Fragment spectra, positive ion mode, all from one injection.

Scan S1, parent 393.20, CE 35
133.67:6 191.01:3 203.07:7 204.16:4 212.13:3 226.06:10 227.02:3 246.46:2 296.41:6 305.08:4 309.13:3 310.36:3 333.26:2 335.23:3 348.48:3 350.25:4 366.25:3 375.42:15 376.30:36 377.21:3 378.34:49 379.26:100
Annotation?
The ion is C23H30NaO4+. This ion alone may not settle the call. RT = 95.8 min

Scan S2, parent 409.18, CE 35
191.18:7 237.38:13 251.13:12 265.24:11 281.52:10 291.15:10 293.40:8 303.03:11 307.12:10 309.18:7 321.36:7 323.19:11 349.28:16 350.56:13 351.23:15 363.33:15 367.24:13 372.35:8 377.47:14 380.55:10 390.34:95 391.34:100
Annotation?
Ion formula probably C23H30KO4+. This ion alone may not settle the call. RT = 95.8 min

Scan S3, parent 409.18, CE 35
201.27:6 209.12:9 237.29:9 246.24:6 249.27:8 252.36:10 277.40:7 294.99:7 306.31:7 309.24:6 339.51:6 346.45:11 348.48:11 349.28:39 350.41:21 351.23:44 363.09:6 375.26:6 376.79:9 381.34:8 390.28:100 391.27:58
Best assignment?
The ion is C23H30KO4+. This ion alone may not settle the call. RT = 95.8 min

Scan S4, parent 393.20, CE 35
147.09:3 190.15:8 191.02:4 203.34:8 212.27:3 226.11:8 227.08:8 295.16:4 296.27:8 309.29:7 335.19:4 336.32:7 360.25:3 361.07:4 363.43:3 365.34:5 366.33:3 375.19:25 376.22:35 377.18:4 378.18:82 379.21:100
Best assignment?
The ion is C23H30NaO4+. This ion alone may not settle the call. RT = 95.9 min

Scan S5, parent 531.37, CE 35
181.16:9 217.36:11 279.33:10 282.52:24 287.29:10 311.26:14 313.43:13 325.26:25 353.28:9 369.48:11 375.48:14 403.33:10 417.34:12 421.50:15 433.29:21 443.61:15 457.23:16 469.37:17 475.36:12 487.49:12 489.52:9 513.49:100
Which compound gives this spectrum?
Ion formula probably C32H51O6+. The call may need more than this one scan. RT = 95.9 min

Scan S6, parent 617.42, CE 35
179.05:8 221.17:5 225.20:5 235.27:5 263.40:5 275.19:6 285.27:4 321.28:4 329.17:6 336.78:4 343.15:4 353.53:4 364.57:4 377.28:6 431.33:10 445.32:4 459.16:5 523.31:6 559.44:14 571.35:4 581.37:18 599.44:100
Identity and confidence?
Ion formula probably C40H57O5+. The call may need more than this one scan. RT = 95.9 min

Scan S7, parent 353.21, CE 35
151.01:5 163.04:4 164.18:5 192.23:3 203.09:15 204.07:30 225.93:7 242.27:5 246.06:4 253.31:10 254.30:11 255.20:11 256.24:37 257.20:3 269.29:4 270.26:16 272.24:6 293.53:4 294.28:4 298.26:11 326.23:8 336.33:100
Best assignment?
The ion is C23H29O3+. This scan alone may not settle the call. RT = 96.0 min

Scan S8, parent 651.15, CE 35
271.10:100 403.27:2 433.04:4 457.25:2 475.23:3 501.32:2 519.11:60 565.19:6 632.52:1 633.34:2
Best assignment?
Ion formula probably C29H31O17+. The call may need more than this one scan. RT = 96.0 min

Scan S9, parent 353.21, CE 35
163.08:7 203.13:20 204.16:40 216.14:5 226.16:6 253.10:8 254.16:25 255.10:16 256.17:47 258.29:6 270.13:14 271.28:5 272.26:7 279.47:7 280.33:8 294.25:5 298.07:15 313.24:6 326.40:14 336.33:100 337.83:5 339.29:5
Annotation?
The ion is C23H29O3+. This scan alone may not settle the call. RT = 96.0 min

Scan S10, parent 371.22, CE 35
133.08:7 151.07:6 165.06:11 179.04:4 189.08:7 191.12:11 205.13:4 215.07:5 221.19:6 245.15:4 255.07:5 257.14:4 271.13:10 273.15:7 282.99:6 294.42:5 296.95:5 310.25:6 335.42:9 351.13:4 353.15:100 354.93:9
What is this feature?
The ion is C23H31O4+. This ion alone may not settle the call. RT = 96.0 min

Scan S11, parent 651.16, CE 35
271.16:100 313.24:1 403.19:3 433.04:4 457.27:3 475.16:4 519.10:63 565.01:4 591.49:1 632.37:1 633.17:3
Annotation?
Ion formula probably C29H31O17+. The call may need more than this one scan. RT = 96.0 min

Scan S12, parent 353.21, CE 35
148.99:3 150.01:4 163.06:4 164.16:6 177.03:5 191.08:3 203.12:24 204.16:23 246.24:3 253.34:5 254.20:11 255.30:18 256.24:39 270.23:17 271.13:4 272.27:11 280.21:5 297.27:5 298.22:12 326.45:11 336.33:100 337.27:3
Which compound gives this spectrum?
The ion is C23H29O3+. This scan alone may not settle the call. RT = 96.0 min

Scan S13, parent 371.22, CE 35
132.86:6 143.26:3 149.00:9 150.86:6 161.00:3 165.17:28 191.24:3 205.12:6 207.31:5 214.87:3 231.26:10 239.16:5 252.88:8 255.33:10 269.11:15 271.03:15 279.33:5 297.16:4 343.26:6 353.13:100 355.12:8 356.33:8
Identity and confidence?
Ion formula probably C23H31O4+. This ion alone may not settle the call. RT = 96.1 min

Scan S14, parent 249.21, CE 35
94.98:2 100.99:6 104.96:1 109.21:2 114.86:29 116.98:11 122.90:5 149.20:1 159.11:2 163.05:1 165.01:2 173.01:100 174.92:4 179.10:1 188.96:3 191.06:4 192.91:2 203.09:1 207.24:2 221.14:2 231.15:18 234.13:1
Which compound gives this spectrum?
Ion formula probably C13H29O4+. The call may need more than this one scan. RT = 96.1 min

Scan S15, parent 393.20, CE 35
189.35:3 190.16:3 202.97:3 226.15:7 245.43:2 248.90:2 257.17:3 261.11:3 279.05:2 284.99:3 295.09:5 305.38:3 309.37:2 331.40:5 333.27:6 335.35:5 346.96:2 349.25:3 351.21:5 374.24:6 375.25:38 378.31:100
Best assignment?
The ion is C23H30NaO4+. This ion alone may not settle the call. RT = 96.2 min

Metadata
Listed for the study as a whole: Petroselinum crispum, blank sample
Mass spectrometer: LTQ-FT (Thermo Fisher Scientific)
This injection: tissue: shoot; organism: Petroselinum crispum; treatment: greenhouse grown, 15N labeled; cultivar: Paramount
Dataset: LC-MS analysis of parsley
Accession: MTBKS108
